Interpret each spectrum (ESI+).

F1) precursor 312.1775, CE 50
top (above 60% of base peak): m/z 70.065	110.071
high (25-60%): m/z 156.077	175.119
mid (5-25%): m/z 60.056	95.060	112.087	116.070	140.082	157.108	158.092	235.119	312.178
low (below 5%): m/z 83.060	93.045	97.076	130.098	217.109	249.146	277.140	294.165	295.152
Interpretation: Fragments: 175.119 C6H15N4O2+, 156.077 C6H10N3O2+, 110.071 C5H8N3+, 70.065 C4H8N+. [M+H]+ of C12H21N7O3; a weak lead is arginylhistidine, N=C(N)NCCCC(N)C(=O)NC(Cc1cnc[nH]1)C(=O)O or something close to it. Likely class: Carboxylic acids and derivatives. Observed at 17.1 min.
Ranked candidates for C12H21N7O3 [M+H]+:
- arginylhistidine, N=C(N)NCCCC(N)C(=O)NC(Cc1cnc[nH]1)C(=O)O, p=32%
- histidylarginine, NC(N)=NCCCC(NC(=O)C(N)Cc1cnc[nH]1)C(=O)O, p=5%
- something else, p=63%

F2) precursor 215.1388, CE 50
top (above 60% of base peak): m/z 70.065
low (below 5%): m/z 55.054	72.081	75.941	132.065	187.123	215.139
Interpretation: Likely H-Pro-Val-OH, CC(C)C(NC(=O)C1CCCN1)C(=O)O or a close isomer (C10H18N2O3, [M+H]+). Observed at 17.1 min.
Ranked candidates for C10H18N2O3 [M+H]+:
- H-Pro-Val-OH, CC(C)C(NC(=O)C1CCCN1)C(=O)O, p=77%
- something else, p=23%

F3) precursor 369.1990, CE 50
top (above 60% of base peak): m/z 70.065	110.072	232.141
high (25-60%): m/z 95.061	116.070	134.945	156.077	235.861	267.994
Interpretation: Ion C14H25N8O4+, likely [M+H]+ of C14H24N8O4; structure open. Likely class: Polypeptides. Observed at 17.1 min.
Ranked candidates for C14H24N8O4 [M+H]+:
- NCC(=O)NC(CCCN=C(N)N)C(=O)NC(Cc1cnc[nH]1)C(=O)O, p=14%
- NC(N)=NCCCC(N)C(=O)NCC(=O)NC(Cc1cnc[nH]1)C(=O)O, p=9%
- something else, p=77%

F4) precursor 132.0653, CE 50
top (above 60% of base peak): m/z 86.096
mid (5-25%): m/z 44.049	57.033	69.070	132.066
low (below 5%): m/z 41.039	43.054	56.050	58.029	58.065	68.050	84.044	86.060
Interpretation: Main product ions: 57.033 C3H5O+, 44.049 C2H6N+. Ion formula C5H10NO3+; adduct and structure open. Some main peaks are unassigned, so the spectrum may be mixed. The spectrum may be mixed. Observed at 17.1 min.

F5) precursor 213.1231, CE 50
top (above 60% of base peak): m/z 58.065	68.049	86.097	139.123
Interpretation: Tentative composition C10H17N2O3+. Likely class: Carboxylic acids and derivatives. Observed at 17.1 min.

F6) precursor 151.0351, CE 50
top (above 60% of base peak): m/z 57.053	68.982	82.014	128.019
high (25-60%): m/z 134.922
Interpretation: Probably not a sample metabolite as such: magnesium adduct ion, MgC5H7N2O2+. A better scan would help confirm this. Observed at 17.1 min.

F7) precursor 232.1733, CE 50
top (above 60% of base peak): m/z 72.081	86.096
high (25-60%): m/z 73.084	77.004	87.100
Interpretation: [M+H]+ of C11H22N2O3; a weak lead is ValylIsoleucine, CCC(C)C(NC(=O)C(N)C(C)C)C(=O)O or something close to it. The selected precursor is its M+1 isotope peak. Observed at 17.1 min.

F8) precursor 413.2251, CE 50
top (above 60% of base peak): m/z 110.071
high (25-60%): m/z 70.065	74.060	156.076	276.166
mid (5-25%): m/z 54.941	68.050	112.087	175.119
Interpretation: [M+H]+ of C16H28N8O5; a weak lead is CC(O)C(N)C(=O)NC(CCCN=C(N)N)C(=O)NC(Cc1cnc[nH]1)C(=O)O or something close to it. Likely class: Polypeptides. Observed at 17.1 min.
Ranked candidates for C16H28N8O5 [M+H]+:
- CC(O)C(N)C(=O)NC(CCCN=C(N)N)C(=O)NC(Cc1cnc[nH]1)C(=O)O, p=54%
- something else, p=46%

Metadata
Source: Escherichia coli
Instrument: Thermo Orbitrap Exploris 240
Sample: material: culture supernatant; strain: clinical isolate; time: 2 h; treatment: untreated growth control
Study: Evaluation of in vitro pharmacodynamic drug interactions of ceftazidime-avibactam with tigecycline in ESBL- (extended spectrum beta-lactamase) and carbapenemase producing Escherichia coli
